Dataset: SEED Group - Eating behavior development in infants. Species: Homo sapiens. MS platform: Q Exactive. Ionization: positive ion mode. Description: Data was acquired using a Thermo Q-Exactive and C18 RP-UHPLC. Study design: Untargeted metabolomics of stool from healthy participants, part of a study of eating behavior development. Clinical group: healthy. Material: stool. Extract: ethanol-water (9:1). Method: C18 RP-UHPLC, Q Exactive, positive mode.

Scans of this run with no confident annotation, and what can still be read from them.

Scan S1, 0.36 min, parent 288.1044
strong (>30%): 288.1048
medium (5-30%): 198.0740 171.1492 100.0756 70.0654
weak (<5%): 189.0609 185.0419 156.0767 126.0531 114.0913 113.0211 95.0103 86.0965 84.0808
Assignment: Ion formula probably C10H19NNaO7+. Another ion of the same compound would help confirm this.
Assigned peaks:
- 70.0654 C4H8N+
- 84.0808 C5H10N+
- 86.0965 C5H12N+
- 95.0103 C3H4NaO2+
- 100.0756 C5H10NO+
- 113.0211 C3H6NaO3+
- 114.0913 C6H12NO+
- 126.0531 C4H9NNaO2+
- 185.0419 C6H10NaO5+
- 198.0740 C7H13NNaO4+ (C3H6O3 lost)
- 288.1048 C10H19NNaO7+ precursor

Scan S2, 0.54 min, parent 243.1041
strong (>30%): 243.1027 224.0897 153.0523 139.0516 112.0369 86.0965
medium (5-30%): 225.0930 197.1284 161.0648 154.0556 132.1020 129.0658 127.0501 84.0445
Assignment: Unknown.

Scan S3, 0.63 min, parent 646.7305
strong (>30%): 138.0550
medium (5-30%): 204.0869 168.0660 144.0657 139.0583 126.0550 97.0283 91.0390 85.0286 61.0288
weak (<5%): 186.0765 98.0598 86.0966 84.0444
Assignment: Small ions: 168.0660 C8H10NO3+, 144.0657 C6H10NO3+, 138.0550 C7H8NO2+, 126.0550 C6H8NO2+, 91.0390 C3H7O3+, 85.0286 C4H5O2+, 61.0288 C2H5O2+.

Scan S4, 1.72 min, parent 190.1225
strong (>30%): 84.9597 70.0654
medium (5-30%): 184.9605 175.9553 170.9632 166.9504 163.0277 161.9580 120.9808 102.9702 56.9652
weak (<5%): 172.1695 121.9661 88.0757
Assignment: Ion formula probably C12H16NO+.

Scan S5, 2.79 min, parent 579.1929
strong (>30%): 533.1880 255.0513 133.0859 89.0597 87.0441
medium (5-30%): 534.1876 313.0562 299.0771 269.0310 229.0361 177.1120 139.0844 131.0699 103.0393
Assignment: Precursor loses CH2O2 to 533.1880. Small ions: 103.0393 C4H7O3+, 89.0597 C4H9O2+, 87.0441 C4H7O2+. Often a marker: 89.0597 (polyethylene glycol unit); isomers are possible.

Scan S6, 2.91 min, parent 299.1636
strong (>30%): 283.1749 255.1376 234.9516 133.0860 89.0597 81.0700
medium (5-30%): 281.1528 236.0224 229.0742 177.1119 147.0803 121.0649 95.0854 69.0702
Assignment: Precursor loses H2O to 281.1528. Small ions: 121.0649 C8H9O+, 95.0854 C7H11+, 89.0597 C4H9O2+, 81.0700 C6H9+, 69.0702 C5H9+. Often a marker: 89.0597 (polyethylene glycol unit); isomers are possible.

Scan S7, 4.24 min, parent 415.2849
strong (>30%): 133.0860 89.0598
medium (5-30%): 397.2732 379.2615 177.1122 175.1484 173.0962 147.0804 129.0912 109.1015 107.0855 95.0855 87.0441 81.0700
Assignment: Ion formula probably C26H39O4+. This scan alone may not settle the call.
Assigned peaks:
- 81.0700 C6H9+
- 87.0441 C4H7O2+
- 95.0855 C7H11+
- 107.0855 C8H11+
- 109.1015 C8H13+
- 129.0912 C7H13O2+
- 147.0804 C10H11O+
- 173.0962 C12H13O+
- 175.1484 C13H19+
- 379.2615 C26H35O2+ (2 H2O lost)
- 397.2732 C26H37O3+ (H2O lost)

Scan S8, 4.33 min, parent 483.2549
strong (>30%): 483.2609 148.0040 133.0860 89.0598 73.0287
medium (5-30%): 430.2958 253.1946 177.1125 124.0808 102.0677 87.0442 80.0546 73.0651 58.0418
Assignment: Small ions: 89.0598 C4H9O2+, 87.0442 C4H7O2+, 73.0651 C4H9O+, 73.0287 C3H5O2+. Often a marker: 89.0598 (polyethylene glycol unit); isomers are possible.
